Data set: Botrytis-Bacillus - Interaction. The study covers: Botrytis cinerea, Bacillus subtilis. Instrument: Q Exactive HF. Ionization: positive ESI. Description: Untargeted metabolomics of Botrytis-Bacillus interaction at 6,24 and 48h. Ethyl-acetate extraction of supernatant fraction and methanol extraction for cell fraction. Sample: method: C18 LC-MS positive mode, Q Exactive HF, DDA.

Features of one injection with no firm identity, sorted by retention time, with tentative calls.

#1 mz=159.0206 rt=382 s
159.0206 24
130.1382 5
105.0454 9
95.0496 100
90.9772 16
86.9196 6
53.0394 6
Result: Ion formula probably C6H8O3P+. Possibly formed in the source.

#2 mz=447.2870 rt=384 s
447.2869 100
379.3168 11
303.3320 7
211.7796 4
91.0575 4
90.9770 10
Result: Composition C28H40NaO3+; not identified further. Another ion of the same compound would help confirm this.

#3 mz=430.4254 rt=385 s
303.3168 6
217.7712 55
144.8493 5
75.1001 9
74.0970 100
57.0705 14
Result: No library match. No formula scored well. Small ions: 74.0970 C4H12N+, 57.0705 C4H9+.
